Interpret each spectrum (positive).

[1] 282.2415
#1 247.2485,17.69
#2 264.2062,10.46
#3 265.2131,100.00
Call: Ion formula probably C17H32NO2+. RT = 11.3 min

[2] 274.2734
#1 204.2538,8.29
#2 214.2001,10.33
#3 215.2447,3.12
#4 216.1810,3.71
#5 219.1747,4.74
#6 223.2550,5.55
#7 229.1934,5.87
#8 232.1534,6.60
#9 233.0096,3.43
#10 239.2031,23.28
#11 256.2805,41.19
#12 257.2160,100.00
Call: Ion formula probably C16H36NO2+. This scan alone may not settle the call. Much of the strong signal is not assigned to this ion. RT = 11.4 min

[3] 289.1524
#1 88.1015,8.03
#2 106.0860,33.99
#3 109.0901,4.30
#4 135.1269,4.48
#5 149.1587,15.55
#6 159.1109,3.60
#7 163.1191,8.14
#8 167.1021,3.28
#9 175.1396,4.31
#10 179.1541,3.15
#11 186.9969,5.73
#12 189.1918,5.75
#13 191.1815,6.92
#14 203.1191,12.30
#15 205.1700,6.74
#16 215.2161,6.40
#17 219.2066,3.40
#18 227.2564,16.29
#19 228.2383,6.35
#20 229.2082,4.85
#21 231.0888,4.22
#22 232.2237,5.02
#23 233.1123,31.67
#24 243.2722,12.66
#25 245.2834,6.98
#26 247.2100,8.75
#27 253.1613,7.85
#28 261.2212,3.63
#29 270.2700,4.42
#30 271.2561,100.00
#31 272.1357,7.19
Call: Ion formula C12H27NaO4P+; adduct and structure open. Another ion of the same compound would help confirm this. Much of the strong signal is not assigned to this ion. RT = 14.2 min

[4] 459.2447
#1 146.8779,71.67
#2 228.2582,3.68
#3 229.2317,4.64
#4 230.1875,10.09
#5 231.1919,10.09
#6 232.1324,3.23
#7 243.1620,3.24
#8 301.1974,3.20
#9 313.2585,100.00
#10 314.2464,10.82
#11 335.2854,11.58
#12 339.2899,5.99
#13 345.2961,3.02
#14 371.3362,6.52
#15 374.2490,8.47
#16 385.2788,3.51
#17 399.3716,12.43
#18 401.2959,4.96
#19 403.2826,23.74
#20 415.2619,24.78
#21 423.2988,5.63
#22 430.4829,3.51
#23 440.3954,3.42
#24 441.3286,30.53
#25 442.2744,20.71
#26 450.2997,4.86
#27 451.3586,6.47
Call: Ion formula probably C21H41NaO7P+. This scan alone may not settle the call. RT = 18.7 min

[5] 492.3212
#1 419.2101,3.14
#2 474.3719,17.75
#3 475.2984,100.00 [C28H44O4P+ (loss of NH3)]
Call: Ion formula probably C28H47NO4P+. Another ion of the same compound would help confirm this. RT = 19.6 min

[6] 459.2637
#1 291.0776,25.17 [C15H16O4P+]
#2 347.1403,74.22 [C19H24O4P+]
#3 403.2024,100.00 [C23H32O4P+ (loss of C4H8)]
Call: Ion formula probably C27H40O4P+. RT = 27.1 min

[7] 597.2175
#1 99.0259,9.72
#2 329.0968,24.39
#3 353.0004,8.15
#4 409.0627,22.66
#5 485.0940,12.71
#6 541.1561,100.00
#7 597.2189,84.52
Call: Precursor loses C4H8 to 541.1561. Formula candidates: C32H34N2NaO8+, score 0.27. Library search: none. RT = 28.6 min

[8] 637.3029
#1 337.0229,6.68 [C11H15O8P2+]
#2 393.0855,15.64 [C15H23O8P2+]
#3 469.1147,4.15
#4 525.1779,36.33 [C25H35O8P2+]
#5 581.2413,100.00 [C29H43O8P2+ (loss of C4H8)]
#6 637.3033,13.31 [precursor]
Call: [M+H]+ of C33H50O8P2; best candidate, uncertain: CC(C)(C)c1ccc(OP2(=O)OCC3(CO2)COP(=O)(Oc2ccc(C(C)(C)C)cc2C(C)(C)C)OC3)c(C(C)(C)C)c1. This scan alone may not settle the call. RT = 29.1 min.
Candidates for C33H50O8P2 [M+H]+, with the chance of each: CC(C)(C)c1ccc(OP2(=O)OCC3(CO2)COP(=O)(Oc2ccc(C(C)(C)C)cc2C(C)(C)C)OC3)c(C(C)(C)C)c1, p=0.60; something else, p=0.40

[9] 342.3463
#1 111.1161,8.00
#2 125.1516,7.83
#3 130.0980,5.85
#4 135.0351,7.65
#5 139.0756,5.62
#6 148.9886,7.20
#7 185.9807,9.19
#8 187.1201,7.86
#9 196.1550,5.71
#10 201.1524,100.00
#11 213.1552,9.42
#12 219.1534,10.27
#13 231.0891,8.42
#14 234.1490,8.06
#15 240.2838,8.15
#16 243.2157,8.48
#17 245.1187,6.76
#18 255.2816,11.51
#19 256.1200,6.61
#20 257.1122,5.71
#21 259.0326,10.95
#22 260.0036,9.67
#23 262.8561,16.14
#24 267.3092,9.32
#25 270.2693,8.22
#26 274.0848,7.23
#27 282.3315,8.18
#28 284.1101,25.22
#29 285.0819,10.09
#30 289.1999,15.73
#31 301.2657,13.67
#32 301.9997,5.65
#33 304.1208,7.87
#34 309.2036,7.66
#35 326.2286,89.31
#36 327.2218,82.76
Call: Low-mass fragments fit 139.0756 C8H11O2+, 111.1161 C8H15+. Formula: undetermined. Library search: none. RT = 29.8 min

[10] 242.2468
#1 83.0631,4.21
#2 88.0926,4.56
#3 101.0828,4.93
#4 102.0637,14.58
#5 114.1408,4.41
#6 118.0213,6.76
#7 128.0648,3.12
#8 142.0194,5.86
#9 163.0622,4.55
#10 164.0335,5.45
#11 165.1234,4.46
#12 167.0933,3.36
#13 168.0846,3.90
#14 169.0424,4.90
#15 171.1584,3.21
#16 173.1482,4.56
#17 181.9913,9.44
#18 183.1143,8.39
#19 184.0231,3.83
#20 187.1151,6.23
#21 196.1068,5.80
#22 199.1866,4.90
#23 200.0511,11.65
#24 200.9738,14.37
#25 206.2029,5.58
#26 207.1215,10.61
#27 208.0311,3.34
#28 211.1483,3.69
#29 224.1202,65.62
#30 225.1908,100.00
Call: Ion formula probably C15H32NO+. Much of the strong signal is not assigned to this ion. RT = 30.0 min

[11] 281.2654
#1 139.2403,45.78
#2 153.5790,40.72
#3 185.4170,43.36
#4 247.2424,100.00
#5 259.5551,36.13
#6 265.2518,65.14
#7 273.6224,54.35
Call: Ion formula probably C18H34NO+. The selected precursor is its M+1 isotope peak. RT = 34.7 min

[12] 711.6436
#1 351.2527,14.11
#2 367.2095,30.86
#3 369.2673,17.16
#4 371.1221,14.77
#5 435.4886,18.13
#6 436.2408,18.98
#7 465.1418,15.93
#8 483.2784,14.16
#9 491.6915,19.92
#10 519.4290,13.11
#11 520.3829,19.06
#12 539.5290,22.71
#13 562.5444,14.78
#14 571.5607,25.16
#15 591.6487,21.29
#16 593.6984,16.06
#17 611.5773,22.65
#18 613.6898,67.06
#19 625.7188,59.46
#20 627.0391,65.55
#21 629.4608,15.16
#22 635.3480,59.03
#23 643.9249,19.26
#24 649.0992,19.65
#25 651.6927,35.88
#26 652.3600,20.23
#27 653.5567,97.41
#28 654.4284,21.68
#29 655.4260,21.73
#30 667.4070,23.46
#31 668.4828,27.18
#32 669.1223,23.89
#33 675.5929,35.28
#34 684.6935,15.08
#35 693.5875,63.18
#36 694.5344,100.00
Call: Ion formula probably C42H88NaO6+. Another ion of the same compound would help confirm this. Much of the strong signal is not assigned to this ion. RT = 36.2 min

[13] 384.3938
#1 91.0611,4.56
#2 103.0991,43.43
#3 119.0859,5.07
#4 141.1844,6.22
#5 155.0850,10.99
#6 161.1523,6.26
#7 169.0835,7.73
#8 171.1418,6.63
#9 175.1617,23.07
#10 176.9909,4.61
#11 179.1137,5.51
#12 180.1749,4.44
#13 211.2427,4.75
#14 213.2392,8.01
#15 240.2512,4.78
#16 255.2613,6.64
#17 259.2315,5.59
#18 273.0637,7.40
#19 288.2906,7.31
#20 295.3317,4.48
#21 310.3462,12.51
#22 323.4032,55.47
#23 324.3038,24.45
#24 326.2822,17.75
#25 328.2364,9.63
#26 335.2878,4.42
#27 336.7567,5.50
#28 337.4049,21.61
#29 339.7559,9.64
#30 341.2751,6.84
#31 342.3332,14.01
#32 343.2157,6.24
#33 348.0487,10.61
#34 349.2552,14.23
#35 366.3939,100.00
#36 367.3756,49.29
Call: Low-mass fragments fit 155.0850 C12H11+, 119.0859 C9H11+. Formula: undetermined. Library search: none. RT = 40.4 min

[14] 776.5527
#1 387.3637,41.06
#2 390.2768,100.00 [C20H41NO4P+]
#3 635.5836,7.56
#4 758.5443,11.14 [C45H77NO6P+ (loss of H2O)]
Call: Likely the lipid PE O-40:7 (C45H78NO7P, [M+H]+). RT = 55.9 min

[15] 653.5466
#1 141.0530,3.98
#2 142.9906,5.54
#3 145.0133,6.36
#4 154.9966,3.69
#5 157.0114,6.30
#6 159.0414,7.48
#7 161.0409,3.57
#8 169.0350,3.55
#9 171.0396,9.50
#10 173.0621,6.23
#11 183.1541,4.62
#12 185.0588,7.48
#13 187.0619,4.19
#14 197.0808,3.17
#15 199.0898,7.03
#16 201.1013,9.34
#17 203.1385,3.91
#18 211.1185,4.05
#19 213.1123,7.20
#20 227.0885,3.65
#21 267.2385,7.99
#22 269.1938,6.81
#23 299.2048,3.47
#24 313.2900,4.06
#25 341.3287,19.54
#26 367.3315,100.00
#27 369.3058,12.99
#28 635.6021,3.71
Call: Ion formula C43H73O4+; adduct and structure open. This scan alone may not settle the call. Much of the strong signal is not assigned to this ion. RT = 57.0 min

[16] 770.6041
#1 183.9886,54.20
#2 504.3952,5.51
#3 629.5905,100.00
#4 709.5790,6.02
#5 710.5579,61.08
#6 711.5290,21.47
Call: Ion formula probably C44H85NO7P+. RT = 57.7 min

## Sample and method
Species: Homo sapiens
Instrument: LTQ Orbitrap Velos
Study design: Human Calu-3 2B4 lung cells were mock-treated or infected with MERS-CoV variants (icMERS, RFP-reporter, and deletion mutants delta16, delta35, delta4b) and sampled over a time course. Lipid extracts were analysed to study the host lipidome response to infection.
Material: Calu-3 2B4 cells
Treatment: MERS-CoV delta35 mutant infection
Method: lipidomics, positive mode
Time: 3 hours
Study: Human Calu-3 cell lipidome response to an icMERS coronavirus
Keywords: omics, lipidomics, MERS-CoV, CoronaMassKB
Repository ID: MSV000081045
